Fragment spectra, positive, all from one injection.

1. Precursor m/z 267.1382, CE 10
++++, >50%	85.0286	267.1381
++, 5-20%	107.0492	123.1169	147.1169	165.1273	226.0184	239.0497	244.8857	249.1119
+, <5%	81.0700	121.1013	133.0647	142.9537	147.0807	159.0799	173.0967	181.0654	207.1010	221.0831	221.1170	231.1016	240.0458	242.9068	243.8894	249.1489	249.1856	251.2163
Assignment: Fragments: 147.1169 C11H15+, 133.0647 C9H9O+, 107.0492 C7H7O+, 85.0286 C4H5O2+. Ion C18H19O2+, likely [M+H]+ of C18H18O2; structure open. Estimated probability 0.76.

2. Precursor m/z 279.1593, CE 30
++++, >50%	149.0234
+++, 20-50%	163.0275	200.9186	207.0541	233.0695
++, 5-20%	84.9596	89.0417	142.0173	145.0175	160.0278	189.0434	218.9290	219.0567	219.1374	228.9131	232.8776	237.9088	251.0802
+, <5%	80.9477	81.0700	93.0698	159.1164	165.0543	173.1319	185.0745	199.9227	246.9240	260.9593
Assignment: Fragments: 219.1374 C14H19O2+, 159.1164 C12H15+, 149.0234 C8H5O3+, 81.0700 C6H9+. Ion C16H23O4+, likely [M+H]+ of C16H22O4; structure open. Much of the strong signal is not assigned to this ion.

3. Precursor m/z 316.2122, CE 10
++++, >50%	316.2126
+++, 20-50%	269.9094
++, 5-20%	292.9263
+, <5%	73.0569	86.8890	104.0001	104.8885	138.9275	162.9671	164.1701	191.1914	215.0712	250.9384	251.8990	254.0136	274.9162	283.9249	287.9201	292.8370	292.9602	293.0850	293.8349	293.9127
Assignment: Composition C16H30NO5+; not identified further. A better scan would help confirm this.

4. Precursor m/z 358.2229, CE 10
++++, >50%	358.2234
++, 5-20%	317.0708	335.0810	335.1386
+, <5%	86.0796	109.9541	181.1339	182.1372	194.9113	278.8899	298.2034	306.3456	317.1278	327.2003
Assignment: Composition C18H32NO6+; not identified further. A better scan would help confirm this.

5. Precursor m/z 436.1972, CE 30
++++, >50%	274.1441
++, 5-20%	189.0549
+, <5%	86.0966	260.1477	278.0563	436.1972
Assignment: Losses from the precursor: C6H10O5 to 274.1441. Best ion formula, uncertain: C22H30NO8+. Estimated probability 0.67.

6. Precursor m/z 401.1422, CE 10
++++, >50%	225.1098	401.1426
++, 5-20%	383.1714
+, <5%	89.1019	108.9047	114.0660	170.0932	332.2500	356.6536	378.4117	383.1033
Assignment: Losses from the precursor: C6H8O6 to 225.1098. Ion C16H26NaO10+, likely [M+Na]+ of C16H26O10; structure open. A better scan would help confirm this. Estimated probability 0.79.

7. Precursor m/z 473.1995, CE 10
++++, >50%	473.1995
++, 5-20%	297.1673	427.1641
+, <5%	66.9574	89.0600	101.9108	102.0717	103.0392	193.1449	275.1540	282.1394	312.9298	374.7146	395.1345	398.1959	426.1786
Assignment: Losses from the precursor: C6H8O6 to 297.1673. Best ion formula, uncertain: C20H34NaO11+. A better scan would help confirm this.

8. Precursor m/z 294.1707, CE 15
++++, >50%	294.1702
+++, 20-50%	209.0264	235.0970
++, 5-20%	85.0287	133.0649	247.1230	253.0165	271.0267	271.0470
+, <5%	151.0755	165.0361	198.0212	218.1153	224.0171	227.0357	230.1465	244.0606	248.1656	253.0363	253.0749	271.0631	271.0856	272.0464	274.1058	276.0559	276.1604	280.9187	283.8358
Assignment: Losses from the precursor: C3H9N to 235.0970. Fragments: 235.0970 C13H15O4+, 151.0755 C9H11O2+, 133.0649 C9H9O+, 85.0287 C4H5O2+. Composition C16H24NO4+; not identified further.

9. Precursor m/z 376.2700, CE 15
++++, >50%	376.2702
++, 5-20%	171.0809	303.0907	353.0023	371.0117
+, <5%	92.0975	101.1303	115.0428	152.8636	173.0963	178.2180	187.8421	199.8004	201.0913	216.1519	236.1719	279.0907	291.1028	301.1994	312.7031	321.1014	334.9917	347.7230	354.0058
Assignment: Best ion formula, uncertain: C19H38NO6+. A better scan would help confirm this.

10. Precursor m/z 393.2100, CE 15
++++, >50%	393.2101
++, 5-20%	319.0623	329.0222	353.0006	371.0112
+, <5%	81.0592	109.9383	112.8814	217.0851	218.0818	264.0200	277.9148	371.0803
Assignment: Composition C16H34NaO9+; not identified further. This ion alone may not settle the call.

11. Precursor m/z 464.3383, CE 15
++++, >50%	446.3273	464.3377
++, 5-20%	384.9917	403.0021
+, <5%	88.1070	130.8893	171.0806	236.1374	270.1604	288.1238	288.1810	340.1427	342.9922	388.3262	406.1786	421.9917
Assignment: Losses from the precursor: H2O to 446.3273. Ion C27H46NO5+, likely [M+H]+ of C27H45NO5; structure open. Estimated probability 0.76.
Ranked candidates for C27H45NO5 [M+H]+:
CC1CCC2N(C1)CC1C(C(O)CC3(O)C1CC1C3CC(O)C3CC(O)CCC31C)C2(C)O 0.28
none of these 0.72

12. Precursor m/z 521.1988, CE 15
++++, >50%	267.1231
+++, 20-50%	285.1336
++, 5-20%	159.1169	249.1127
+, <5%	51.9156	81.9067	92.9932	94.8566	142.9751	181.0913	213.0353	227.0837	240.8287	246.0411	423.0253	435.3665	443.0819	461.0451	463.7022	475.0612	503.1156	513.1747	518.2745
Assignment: Small ions: 159.1169 C12H15+. Ranked ion formulas (unconfirmed): C21H33N2O13+, score 0.14; C24H34NaO11+, score 0.12.

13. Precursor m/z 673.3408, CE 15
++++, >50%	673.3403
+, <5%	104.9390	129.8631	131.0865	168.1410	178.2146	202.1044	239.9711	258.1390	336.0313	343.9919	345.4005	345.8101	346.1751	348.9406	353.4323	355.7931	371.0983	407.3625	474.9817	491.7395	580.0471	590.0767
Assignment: Best ion formula, uncertain: C28H58KO15+. This ion alone may not settle the call.

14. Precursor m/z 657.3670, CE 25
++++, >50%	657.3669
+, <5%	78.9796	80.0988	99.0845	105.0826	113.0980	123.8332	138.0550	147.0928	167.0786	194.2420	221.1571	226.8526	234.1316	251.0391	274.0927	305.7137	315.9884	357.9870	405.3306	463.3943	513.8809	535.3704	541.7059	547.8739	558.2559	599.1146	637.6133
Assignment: Best ion formula, uncertain: C28H58NaO15+. This ion alone may not settle the call.

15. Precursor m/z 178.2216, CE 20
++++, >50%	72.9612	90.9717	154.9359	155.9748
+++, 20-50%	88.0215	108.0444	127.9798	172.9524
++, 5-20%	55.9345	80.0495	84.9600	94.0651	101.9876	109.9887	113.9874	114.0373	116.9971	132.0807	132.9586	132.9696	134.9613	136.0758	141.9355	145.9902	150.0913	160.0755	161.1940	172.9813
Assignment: Losses from the precursor: NH3 to 161.1940.

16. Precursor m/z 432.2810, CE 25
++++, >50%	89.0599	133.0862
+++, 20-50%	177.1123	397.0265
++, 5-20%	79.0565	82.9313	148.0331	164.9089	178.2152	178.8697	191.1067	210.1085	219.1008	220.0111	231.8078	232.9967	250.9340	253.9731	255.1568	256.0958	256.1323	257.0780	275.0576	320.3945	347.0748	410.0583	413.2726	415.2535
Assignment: Losses from the precursor: NH3 to 415.2535. Assigned ions: 177.1123 C8H17O4+, 133.0862 C6H13O3+, 89.0599 C4H9O2+. Best ion formula, uncertain: C18H42NO10+. Estimated probability 0.59.

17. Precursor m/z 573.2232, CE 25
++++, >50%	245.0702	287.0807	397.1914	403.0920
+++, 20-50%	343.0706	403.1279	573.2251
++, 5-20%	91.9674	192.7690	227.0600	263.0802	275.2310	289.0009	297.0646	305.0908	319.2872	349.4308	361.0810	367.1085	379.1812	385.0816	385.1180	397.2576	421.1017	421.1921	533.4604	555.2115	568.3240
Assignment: Losses from the precursor: C6H8O6 to 397.1914. Ranked ion formulas (unconfirmed): C24H37N4O10S+, score 0.27.

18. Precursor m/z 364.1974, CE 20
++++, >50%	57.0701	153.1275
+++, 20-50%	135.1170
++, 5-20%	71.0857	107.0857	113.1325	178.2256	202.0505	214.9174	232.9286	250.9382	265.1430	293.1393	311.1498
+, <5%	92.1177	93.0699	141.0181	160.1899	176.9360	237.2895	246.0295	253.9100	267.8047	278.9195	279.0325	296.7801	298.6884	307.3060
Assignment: Ranked ion formulas (unconfirmed): C16H30NO8+, score 0.54. The first would be C16H26O8 as [M+NH4]+. Assuming C16H30NO8+: fragment formulas: 153.1275 C10H17O+, 135.1170 C10H15+, 113.1325 C8H17+, 57.0701 C4H9+.

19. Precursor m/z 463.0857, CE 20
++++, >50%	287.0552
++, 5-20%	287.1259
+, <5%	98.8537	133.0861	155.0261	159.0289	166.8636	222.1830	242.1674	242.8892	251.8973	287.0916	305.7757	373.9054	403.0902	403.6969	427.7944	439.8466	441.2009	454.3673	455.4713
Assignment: Unassigned.

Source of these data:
Study organism: Homo sapiens
Project: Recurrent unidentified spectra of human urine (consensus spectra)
